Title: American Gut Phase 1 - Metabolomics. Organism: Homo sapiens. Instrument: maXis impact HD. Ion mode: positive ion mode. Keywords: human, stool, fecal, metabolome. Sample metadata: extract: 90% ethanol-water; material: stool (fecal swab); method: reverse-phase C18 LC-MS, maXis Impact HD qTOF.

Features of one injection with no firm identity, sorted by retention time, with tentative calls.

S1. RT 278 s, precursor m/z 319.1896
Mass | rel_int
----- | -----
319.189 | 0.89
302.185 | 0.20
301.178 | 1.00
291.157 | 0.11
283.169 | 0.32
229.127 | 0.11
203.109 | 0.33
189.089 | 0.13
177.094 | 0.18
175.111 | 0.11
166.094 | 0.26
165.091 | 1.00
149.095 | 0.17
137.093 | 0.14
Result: Composition C19H27O4+; not identified further. A better scan would help confirm this.

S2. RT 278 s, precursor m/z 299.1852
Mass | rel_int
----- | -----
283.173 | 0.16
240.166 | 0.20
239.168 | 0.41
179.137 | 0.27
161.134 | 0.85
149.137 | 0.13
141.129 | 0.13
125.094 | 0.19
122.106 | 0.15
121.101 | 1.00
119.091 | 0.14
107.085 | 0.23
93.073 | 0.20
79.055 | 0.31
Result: Best ion formula, uncertain: C16H27O5+. Some main peaks are unassigned, so the spectrum may be mixed.

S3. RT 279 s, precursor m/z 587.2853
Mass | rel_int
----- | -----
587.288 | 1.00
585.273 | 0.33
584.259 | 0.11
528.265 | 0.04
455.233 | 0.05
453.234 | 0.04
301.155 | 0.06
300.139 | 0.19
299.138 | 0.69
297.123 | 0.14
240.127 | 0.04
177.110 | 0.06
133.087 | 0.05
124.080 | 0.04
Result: C33H39N4O6+; most likely C33H38N4O6 as [M+H]+. No structure assigned. Class: Tetrapyrroles and derivatives.
Structure candidates for C33H38N4O6 [M+H]+, most likely first: CC=C1C(=Cc2[nH]c(C=c3[nH]c(=CC4=NC(=O)C(CC)=C4C)c(C)c3CCC(=O)O)c(CCC(=O)O)c2C)N=C(O)C1C (21%); C=Cc1c(CC2=NC(=O)C(CCC(=O)O)=C2C)[nH]c(Cc2[nH]c(CC3=NC(=O)C(CCC(=O)O)=C3C)c(C)c2CC)c1C (4%); not listed (75%)

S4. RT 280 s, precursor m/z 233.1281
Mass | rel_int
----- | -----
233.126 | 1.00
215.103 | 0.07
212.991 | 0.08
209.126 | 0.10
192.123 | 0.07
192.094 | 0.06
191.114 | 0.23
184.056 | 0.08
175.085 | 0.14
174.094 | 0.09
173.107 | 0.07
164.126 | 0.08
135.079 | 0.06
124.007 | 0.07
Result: Precursor loses C2H4O2 to 173.107. Low-mass fragments fit 173.107 C11H13N2+.

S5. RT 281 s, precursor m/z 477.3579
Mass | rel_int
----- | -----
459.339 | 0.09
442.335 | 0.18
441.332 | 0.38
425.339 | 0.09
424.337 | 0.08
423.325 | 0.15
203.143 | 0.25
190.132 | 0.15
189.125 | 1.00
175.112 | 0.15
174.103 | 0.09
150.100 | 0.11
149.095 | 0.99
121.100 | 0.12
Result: Best ion formula, uncertain: C29H49O5+. A better scan would help confirm this.

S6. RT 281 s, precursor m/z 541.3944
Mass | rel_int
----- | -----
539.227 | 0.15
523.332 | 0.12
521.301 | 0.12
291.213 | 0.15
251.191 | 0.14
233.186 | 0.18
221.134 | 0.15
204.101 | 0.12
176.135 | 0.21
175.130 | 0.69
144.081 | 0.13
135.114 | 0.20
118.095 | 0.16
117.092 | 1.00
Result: [M+H]+ of C27H56O10, probably PPG (9), CC(O)COC(C)COC(C)COC(C)COC(C)COC(C)COC(C)COC(C)COC(C)CO. Some main peaks are unassigned, so the spectrum may be mixed.

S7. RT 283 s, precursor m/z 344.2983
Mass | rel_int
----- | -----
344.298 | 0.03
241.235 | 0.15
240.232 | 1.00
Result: Composition C19H39N2O3+; not identified further. Class: Carboxylic acids and derivatives. The selected precursor is its M+1 isotope peak.

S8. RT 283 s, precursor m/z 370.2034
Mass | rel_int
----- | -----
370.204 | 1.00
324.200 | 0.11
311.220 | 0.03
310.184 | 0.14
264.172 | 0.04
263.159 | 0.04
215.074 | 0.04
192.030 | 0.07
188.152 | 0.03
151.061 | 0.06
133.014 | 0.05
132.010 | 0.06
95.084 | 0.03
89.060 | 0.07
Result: Best ion formula, uncertain: C19H32NO4S+. A better scan would help confirm this.

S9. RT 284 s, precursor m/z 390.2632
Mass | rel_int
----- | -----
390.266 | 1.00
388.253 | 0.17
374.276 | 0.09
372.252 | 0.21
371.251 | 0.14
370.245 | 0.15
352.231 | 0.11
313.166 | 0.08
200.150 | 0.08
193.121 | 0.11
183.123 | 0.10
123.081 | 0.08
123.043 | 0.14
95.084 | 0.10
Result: Fragment formulas: 372.252 C23H34NO3+, 193.121 C12H17O2+, 123.043 C7H7O2+. Composition C23H36NO4+; not identified further.

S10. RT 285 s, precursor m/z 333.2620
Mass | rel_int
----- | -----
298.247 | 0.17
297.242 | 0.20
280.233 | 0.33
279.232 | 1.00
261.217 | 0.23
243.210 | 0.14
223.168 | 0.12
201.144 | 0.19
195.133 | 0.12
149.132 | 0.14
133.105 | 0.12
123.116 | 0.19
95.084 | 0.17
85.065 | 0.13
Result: Composition C18H37O5+; not identified further. A better scan would help confirm this.
Structure candidates for C18H36O5 [M+H]+, most likely first: Isophloionolic acid, O=C(O)CCCCCCCC(O)C(O)CCCCCCCCO (13%); 9,10,12-trihydroxyoctadecanoic acid, CCCCCCC(O)CC(O)C(O)CCCCCCCC(=O)O (8%); 9,10,13-trihydroxystearic acid, CCCCCC(O)CCC(O)C(O)CCCCCCCC(=O)O (6%); not listed (73%)

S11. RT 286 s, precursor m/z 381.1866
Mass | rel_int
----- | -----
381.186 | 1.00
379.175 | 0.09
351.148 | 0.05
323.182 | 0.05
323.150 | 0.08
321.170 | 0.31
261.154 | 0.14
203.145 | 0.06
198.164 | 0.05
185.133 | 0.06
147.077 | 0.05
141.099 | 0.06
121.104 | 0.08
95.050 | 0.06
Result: Best ion formula, uncertain: C18H30NaO7+. A better scan would help confirm this.

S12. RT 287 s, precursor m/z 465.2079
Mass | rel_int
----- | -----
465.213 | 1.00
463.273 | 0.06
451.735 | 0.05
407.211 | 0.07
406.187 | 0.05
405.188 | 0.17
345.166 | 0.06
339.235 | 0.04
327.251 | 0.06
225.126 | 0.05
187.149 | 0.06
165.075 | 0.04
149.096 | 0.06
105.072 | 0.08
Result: Precursor loses C2H4O2 to 405.188. Low-mass fragments fit 149.096 C10H13O+.

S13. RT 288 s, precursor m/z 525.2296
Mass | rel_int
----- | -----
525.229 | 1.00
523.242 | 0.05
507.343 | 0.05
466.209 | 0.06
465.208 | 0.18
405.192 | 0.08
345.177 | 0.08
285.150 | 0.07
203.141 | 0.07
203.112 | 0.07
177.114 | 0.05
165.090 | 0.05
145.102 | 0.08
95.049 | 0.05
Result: Best ion formula, uncertain: C24H38NaO11+. A better scan would help confirm this.

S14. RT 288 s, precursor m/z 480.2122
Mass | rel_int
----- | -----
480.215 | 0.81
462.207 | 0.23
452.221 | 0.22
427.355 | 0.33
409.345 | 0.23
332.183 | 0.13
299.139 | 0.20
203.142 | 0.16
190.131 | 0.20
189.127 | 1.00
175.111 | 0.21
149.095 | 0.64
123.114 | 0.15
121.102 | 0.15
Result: Best ion formula, uncertain: C26H30N3O6+. A better scan would help confirm this.

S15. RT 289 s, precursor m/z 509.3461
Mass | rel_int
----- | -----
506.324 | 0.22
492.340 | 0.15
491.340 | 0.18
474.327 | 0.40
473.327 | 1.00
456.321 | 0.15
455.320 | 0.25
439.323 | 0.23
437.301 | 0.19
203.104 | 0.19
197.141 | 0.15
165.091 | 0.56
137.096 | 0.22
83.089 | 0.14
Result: Composition C29H49O7+; not identified further.

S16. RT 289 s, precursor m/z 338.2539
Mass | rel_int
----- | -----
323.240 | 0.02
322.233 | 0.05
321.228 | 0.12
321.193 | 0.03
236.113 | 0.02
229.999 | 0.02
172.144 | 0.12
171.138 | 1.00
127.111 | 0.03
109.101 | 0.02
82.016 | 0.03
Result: Tentatively 2-[2-[2-(2-hydroxyethoxy)ethoxy]ethoxy]ethyl octanoate, CCCCCCCC(=O)OCCOCCOCCOCCO (C16H32O6, [M+NH4]+). Class: Fatty Acyls.
Structure candidates for C16H32O6 [M+NH4]+, most likely first: 2-[2-[2-(2-hydroxyethoxy)ethoxy]ethoxy]ethyl octanoate, CCCCCCCC(=O)OCCOCCOCCOCCO (68%); CCCCC(CC)C(=O)OCCOCCOCCOCCO (4%); not listed (28%)

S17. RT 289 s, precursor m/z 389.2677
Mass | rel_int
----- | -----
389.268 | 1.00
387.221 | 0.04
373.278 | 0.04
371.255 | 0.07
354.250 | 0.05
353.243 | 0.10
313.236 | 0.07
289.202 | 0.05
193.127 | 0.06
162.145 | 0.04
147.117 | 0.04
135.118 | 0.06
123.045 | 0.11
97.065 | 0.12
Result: Best ion formula, uncertain: C24H37O4+.

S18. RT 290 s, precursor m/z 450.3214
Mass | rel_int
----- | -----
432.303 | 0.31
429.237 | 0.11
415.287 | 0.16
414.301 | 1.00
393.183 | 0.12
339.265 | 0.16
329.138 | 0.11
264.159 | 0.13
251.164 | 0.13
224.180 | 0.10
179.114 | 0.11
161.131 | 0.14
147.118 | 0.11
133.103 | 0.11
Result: Composition C26H44NO5+; not identified further.

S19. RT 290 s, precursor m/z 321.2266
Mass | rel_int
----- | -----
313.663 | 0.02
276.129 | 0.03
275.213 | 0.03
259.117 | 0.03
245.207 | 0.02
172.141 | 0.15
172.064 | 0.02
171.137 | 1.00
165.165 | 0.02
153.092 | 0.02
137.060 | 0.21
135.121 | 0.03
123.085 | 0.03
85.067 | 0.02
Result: Composition C16H33O6+; not identified further. A better scan would help confirm this.

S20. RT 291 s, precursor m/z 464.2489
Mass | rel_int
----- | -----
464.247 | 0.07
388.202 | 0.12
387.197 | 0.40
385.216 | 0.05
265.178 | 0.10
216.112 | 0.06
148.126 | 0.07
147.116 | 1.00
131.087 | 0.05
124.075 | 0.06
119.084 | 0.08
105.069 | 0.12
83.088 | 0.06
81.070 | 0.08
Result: C21H38NO10+; most likely C21H34O10 as [M+NH4]+. No structure assigned. A better scan would help confirm this.

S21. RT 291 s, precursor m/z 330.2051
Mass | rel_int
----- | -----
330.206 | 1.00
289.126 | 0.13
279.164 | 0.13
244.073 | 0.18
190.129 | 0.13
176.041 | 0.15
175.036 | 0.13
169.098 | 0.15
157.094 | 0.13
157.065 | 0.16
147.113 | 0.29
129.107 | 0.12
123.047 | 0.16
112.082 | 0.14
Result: Best ion formula, uncertain: C20H28NO3+. A better scan would help confirm this.

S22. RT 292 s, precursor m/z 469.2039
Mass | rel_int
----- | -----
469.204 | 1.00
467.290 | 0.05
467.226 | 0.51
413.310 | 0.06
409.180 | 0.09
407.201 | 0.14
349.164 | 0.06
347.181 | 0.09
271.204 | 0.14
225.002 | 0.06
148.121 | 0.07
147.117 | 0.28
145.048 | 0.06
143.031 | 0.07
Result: Assigned ions: 349.164 C19H25O6+, 271.204 C19H27O+, 147.117 C11H15+, 143.031 C4H8NaO4+. Best ion formula, uncertain: C21H34NaO10+.

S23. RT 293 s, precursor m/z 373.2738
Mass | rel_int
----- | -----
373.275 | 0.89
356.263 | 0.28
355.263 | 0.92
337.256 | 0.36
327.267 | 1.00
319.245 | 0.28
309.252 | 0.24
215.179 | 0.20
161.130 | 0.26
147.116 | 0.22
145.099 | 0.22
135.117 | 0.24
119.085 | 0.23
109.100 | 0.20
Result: Precursor loses H2O to 355.263. Low-mass fragments fit 135.117 C10H15+, 119.085 C9H11+.

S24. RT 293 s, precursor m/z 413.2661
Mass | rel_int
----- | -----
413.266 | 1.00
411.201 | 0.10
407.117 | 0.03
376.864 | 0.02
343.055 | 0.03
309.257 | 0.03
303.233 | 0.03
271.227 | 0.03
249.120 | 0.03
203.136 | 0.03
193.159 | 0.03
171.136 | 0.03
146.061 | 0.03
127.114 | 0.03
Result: Best ion formula, uncertain: C24H38NaO4+. A better scan would help confirm this.

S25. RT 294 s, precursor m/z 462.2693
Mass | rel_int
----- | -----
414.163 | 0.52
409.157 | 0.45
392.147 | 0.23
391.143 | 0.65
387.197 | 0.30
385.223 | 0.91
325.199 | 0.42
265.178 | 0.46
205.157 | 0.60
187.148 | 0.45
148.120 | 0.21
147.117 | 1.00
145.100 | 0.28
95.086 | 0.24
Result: Peaks explained: 385.223 C20H33O7+, 147.117 C11H15+. Best ion formula, uncertain: C22H40NO9+.

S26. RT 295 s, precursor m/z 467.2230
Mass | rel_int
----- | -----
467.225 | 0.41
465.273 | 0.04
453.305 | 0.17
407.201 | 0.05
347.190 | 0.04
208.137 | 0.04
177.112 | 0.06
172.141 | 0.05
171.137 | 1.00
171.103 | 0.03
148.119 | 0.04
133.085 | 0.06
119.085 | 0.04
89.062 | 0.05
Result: Best ion formula, uncertain: C22H36NaO9+. A better scan would help confirm this.

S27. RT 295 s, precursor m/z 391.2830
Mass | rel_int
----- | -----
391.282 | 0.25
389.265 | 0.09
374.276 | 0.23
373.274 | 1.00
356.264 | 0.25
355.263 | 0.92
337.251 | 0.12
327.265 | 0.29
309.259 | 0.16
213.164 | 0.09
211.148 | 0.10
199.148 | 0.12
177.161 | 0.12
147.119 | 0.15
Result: Fragments: 373.274 C24H37O3+, 355.263 C24H35O2+, 337.251 C24H33O+. Tentatively 12-Ketolithocholic acid, CC(CCC(=O)O)C1CCC2C3CCC4CC(O)CCC4(C)C3CC(=O)C12C or a related isomer (C24H38O4, [M+H]+).
Structure candidates for C24H38O4 [M+H]+, most likely first: 12-Ketolithocholic acid, CC(CCC(=O)O)C1CCC2C3CCC4CC(O)CCC4(C)C3CC(=O)C12C (23%); 3beta-Hydroxy-11-oxo-5beta-cholan-24-oic Acid, CC(CCC(=O)O)C1CCC2C3CCC4CC(O)CCC4(C)C3C(=O)CC12C (8%); 3a,7k-chenodeoxy-cholic-acid, CC(CCC(=O)O)C1CCC2C3C(=O)CC4CC(O)CCC4(C)C3CCC12C (5%); not listed (64%)

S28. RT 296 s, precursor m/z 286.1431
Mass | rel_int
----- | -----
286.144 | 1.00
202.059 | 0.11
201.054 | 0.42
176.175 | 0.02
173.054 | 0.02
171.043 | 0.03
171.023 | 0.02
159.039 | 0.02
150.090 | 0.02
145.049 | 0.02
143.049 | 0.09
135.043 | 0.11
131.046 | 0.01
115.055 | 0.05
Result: Composition C17H20NO3+; not identified further. A better scan would help confirm this.

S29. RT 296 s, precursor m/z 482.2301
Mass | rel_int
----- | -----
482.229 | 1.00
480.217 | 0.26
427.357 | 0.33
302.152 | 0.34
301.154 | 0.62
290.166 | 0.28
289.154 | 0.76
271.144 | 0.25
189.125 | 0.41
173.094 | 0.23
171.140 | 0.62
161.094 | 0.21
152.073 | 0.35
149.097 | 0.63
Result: Not annotated.
